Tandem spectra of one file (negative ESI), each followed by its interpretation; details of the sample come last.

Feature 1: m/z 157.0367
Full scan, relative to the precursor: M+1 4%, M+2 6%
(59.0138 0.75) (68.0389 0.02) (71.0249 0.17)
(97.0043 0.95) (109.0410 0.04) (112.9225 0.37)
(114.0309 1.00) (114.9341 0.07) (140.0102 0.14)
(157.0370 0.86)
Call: Likely Allantoin, NC(=O)NC1N=C(O)N=C1O (C4H6N4O3, [M-H]-). Estimated probability 0.80. tR 252 s. Energy setting: 33.
Assigned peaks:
157.0370: C4H5N4O3- precursor
140.0102: C4H2N3O3- (loss of NH3)
114.0309: C3H4N3O2- (loss of HNCO)
97.0043: C3HN2O2- (loss of CH4N2O)
71.0249: C2H3N2O- (loss of C2H2N2O2)
59.0138: C2H3O2- (loss of C2H2N4O)
Chance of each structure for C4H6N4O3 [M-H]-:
Allantoin, NC(=O)NC1N=C(O)N=C1O 80%
(5-hydroxy-2-oxo-1H-imidazol-3-yl)urea, NC(=O)Nn1cc(O)[nH]c1=O 3%
none of these 17%

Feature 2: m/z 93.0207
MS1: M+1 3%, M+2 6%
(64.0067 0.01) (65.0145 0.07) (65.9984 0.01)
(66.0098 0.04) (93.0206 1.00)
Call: C3HN4-; most likely C3H2N4 as [M-H]-. No structure assigned. tR 252 s. Energy setting: 33.

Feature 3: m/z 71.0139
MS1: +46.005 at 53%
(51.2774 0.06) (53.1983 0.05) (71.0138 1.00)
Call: Composition C3H3O2-; not identified further. This ion alone may not settle the call. tR 254 s. Energy setting: 33.

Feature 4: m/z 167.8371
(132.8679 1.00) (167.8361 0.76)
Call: Reads as inorganic or metal-containing ion. This scan alone may not settle the call. Estimated probability 0.76. tR 255 s. Energy setting: 33.

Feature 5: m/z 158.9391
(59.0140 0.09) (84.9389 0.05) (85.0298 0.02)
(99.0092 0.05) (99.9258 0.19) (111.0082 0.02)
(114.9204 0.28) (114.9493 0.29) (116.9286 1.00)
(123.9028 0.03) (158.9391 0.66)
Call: Reads as inorganic or metal-containing ion. Estimated probability 0.80. tR 255 s. Energy setting: 33.

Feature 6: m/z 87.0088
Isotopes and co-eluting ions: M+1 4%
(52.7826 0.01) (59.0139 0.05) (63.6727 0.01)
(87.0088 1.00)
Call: C3H3O3-; most likely C3H4O3 as [M-H]-. No structure assigned. This scan alone may not settle the call. Estimated probability 0.89. tR 256 s. Energy setting: 33.
Assigned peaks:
87.0088: C3H3O3- precursor
59.0139: C2H3O2- (loss of CO)
Chance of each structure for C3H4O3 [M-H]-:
Pyruvic acid, CC(=O)C(=O)O 23%
none of these 77%

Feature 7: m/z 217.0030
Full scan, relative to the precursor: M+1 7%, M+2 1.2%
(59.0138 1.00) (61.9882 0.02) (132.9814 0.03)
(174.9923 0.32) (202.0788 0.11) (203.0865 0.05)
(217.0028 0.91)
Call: Precursor loses C2H2O to 174.9923. Small ions: 59.0138 C2H3O2-. tR 257 s. Energy setting: 33.

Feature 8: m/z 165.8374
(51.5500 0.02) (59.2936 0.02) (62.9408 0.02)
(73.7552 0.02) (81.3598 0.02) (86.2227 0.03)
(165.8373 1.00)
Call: Reads as inorganic or metal-containing ion. This scan alone may not settle the call. Estimated probability 0.78. tR 258 s. Energy setting: 33.

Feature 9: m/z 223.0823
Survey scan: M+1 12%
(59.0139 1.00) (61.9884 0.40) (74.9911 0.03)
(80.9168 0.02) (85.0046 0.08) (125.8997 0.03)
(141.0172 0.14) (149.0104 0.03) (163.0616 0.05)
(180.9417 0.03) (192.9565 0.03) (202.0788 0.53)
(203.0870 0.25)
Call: Best ion formula, uncertain: C8H15O7-. This ion alone may not settle the call. tR 261 s. Energy setting: 33.

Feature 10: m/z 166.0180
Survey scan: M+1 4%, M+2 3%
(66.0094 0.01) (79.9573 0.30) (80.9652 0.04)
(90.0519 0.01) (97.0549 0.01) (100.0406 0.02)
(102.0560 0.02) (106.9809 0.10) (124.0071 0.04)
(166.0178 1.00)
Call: Reads as inorganic or metal-containing ion. Estimated probability 0.80. tR 262 s. Energy setting: 33.

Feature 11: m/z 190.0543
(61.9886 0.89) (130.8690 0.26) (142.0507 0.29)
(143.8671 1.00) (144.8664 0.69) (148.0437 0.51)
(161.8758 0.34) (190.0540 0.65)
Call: Composition C7H12NO3S-; not identified further. tR 263 s. Energy setting: 33.

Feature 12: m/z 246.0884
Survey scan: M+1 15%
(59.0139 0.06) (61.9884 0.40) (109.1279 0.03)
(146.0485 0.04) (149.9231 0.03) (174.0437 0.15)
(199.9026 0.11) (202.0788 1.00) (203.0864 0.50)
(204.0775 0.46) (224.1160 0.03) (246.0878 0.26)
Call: Precursor loses C2H2O to 204.0775. Small ions: 59.0139 C2H3O2-. tR 268 s. Energy setting: 33.

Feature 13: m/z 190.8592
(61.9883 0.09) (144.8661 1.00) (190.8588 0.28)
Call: Reads as inorganic or metal-containing ion. Estimated probability 0.80. tR 270 s. Energy setting: 33.

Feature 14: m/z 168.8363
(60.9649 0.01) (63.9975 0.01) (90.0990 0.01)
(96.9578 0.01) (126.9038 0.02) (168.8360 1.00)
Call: Reads as inorganic or metal-containing ion. Estimated probability 0.65. tR 271 s. Energy setting: 33.

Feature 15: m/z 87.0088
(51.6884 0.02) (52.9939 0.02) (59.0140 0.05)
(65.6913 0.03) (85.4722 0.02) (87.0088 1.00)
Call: Composition C3H3O3-; not identified further. This scan alone may not settle the call. tR 272 s. Energy setting: 33.

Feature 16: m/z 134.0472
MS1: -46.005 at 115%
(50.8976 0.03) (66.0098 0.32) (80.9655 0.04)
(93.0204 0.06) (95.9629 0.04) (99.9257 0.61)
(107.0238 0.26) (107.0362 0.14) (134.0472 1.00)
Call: Composition C5H4N5-; not identified further. Estimated probability 1.00. tR 272 s. Energy setting: 33.
Assigned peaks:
134.0472: C5H4N5- precursor
107.0362: C4H3N4- (loss of HCN)

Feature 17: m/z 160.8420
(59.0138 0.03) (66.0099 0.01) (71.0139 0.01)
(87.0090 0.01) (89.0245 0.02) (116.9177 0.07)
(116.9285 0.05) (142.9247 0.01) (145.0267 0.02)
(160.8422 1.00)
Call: Unassigned. tR 274 s. Energy setting: 33.

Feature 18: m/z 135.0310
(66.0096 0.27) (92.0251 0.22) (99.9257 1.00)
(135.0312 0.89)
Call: Composition C5H3N4O-; not identified further. May be an in-source fragment. The spectrum may be mixed. tR 275 s. Energy setting: 33.

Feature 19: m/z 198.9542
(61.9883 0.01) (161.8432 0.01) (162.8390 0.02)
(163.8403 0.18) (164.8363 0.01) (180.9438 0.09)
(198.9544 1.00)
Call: Reads as inorganic or metal-containing ion. Estimated probability 0.80. tR 275 s. Energy setting: 33.

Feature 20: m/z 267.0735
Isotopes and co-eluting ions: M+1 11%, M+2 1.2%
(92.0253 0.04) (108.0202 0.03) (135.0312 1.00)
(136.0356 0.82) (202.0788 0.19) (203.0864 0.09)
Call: [M-H]- of C10H12N4O5; best candidate, uncertain: Inosine, O=c1nc[nH]c2c1ncn2C1OC(CO)C(O)C1O. Class: Purine nucleosides. Estimated probability 0.64. tR 275 s. Energy setting: 33.
Assigned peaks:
135.0312: C5H3N4O-
92.0253: C4H2N3-
Chance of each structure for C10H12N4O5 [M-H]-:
Inosine, O=c1nc[nH]c2c1ncn2C1OC(CO)C(O)C1O 64%
2-(hydroxymethyl)-5-(7H-purin-6-yloxy)oxolane-3,4-diol, OCC1OC(Oc2ncnc3nc[nH]c23)C(O)C1O 4%
none of these 32%

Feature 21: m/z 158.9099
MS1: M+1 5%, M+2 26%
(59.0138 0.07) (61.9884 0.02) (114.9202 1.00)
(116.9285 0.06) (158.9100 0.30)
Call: Reads as inorganic or metal-containing ion. Estimated probability 0.80. tR 276 s. Energy setting: 33.

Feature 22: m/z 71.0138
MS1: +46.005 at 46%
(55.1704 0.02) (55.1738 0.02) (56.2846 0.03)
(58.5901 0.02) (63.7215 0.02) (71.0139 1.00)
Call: Composition C3H3O2-; not identified further. This ion alone may not settle the call. tR 277 s. Energy setting: 33.

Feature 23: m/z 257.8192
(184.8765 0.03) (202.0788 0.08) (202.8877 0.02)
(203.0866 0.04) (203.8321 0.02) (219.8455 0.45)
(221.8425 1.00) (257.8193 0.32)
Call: Reads as inorganic or metal-containing ion. Estimated probability 0.80. tR 277 s. Energy setting: 33.

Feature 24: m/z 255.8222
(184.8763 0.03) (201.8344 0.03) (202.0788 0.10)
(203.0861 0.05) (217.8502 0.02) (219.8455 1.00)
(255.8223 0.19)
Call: Reads as inorganic or metal-containing ion. Estimated probability 0.80. tR 277 s. Energy setting: 33.

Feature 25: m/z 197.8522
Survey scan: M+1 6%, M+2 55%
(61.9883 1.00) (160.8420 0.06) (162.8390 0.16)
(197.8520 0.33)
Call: Reads as inorganic or metal-containing ion. Estimated probability 0.80. tR 278 s. Energy setting: 33.

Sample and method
Acquired on: Thermo Orbitrap Exploris 120
Preparation in this study: 25 mg colon homogenized in cold 80% methanol, dried, reconstituted; HILIC (BEH Amide) LC on Orbitrap Exploris 120, negative ESI, m/z 70-1050; pooled QC injected every 10 runs.
Run type: pooled QC
Sample: material: Colon; chromatography: HILIC; ACQUITY UPLC BEH Amide (150 x 2.1 mm, 1.7 μm)
Data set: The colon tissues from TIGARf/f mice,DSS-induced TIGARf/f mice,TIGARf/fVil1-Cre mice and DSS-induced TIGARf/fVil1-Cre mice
